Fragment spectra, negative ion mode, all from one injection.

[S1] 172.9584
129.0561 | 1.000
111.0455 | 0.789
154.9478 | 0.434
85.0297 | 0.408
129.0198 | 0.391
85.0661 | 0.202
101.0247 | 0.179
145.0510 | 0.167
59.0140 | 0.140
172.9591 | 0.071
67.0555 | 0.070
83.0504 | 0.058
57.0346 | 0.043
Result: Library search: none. No confident formula. Precursor loses H2O to 154.9478. The spectrum may be mixed. RT = 1.9 min Collision energy 30.

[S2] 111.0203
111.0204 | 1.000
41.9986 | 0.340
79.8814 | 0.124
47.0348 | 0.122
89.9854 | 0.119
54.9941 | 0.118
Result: C4H3N2O2-; most likely C4H4N2O2 as [M-H]-. No structure assigned. RT = 1.9 min Collision energy 30.

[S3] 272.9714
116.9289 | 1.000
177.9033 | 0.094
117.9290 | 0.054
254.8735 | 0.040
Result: Reads as inorganic or metal-containing ion. The spectrum may be mixed. RT = 1.9 min Collision energy 30.

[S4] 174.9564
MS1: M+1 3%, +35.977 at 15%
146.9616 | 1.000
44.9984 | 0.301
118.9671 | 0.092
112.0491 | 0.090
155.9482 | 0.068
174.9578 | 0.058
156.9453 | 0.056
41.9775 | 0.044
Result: Reads as inorganic or metal-containing ion. A better scan would help confirm this. RT = 1.9 min Collision energy 30.

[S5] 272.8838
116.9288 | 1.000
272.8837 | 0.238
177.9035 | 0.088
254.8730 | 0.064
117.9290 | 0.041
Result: Reads as inorganic or metal-containing ion. RT = 1.9 min Collision energy 30.

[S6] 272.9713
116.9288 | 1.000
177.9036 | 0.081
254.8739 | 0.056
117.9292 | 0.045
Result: Reads as inorganic or metal-containing ion. The spectrum may be mixed. RT = 1.8 min Collision energy 30.

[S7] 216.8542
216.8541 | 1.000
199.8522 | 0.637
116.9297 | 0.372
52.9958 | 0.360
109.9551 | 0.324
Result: Reads as inorganic or metal-containing ion. RT = 1.9 min Collision energy 30.

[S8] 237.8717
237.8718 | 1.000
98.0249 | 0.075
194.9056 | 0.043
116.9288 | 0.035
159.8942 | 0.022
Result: Reads as inorganic or metal-containing ion. RT = 1.9 min Collision energy 30.

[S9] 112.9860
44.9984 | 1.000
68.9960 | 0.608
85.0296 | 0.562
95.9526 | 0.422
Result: The ion is C2F3O2-. Much of the strong signal is not assigned to this ion. RT = 1.9 min Collision energy 30.

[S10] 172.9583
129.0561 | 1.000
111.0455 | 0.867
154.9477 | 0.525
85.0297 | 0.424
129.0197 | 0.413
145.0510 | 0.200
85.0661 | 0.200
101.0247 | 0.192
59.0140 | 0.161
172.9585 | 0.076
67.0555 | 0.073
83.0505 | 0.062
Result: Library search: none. No confident formula. Precursor loses H2O to 154.9477. The spectrum may be mixed. RT = 1.8 min Collision energy 30.

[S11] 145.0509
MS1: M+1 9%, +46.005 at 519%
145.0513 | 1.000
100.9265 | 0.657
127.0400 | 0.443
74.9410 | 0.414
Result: The ion is C6H9O4-. RT = 1.9 min Collision energy 30.

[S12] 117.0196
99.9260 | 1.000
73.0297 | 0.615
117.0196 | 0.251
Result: Likely Succinic acid, O=C(O)CCC(=O)O (C4H6O4, [M-H]-). The spectrum may be mixed. RT = 1.9 min Collision energy 30.

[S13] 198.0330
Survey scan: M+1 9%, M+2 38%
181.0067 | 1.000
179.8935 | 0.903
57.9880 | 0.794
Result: Tentatively Fenclonine, NC(Cc1ccc(Cl)cc1)C(=O)O or a related isomer (C9H10ClNO2, [M-H]-). RT = 1.9 min Collision energy 30.

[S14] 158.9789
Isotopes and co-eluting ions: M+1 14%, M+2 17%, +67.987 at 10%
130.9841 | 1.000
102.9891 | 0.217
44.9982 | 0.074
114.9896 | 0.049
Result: Probably not a sample metabolite as such: magnesium adduct ion, MgC3H3O6-. RT = 1.9 min Collision energy 30.

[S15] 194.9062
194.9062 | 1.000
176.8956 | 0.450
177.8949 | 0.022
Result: Reads as inorganic or metal-containing ion. RT = 1.9 min Collision energy 30.

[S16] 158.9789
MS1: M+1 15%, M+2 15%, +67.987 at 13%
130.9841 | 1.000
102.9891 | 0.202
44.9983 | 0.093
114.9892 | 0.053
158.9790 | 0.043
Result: Probably not a sample metabolite as such: magnesium adduct ion, MgC3H3O6-. RT = 1.8 min Collision energy 30.

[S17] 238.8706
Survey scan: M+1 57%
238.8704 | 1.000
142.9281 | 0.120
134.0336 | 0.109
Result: Reads as inorganic or metal-containing ion. A better scan would help confirm this. RT = 1.9 min Collision energy 30.

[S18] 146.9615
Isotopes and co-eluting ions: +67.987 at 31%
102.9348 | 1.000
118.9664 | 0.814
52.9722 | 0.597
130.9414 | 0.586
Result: Reads as inorganic or metal-containing ion. RT = 1.9 min Collision energy 30.

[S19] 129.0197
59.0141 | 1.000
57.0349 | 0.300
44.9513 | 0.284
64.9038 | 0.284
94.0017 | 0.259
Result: C5H5O4-; most likely C5H6O4 as [M-H]-. No structure assigned. The spectrum may be mixed. RT = 1.9 min Collision energy 30.
Assigned peaks: 59.0141: C2H3O2- | 57.0349: C3H5O-

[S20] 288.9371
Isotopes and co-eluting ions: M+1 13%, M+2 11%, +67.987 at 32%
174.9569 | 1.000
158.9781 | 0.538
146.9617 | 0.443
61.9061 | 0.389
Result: Reads as inorganic or metal-containing ion. RT = 1.9 min Collision energy 30.

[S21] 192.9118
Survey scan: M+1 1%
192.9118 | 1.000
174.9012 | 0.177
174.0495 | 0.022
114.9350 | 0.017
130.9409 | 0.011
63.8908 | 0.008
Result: Reads as inorganic or metal-containing ion. RT = 1.9 min Collision energy 30.

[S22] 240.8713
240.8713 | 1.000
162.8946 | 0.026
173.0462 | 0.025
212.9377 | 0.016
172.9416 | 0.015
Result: Reads as inorganic or metal-containing ion. RT = 1.9 min Collision energy 30.

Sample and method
Organism: Thermus thermophilus
Instrument: Thermo Orbitrap Exploris 120
Preparation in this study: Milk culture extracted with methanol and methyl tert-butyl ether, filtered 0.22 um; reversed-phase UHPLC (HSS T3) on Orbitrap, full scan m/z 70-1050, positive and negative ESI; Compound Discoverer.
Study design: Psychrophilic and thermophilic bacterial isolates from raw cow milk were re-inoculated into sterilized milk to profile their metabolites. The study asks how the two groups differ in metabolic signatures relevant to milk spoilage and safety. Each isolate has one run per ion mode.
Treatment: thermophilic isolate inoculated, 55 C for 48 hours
Material: sterilized milk culture
Group: thermophile
Strain: isolate AR1
Method: negative ion mode
Title: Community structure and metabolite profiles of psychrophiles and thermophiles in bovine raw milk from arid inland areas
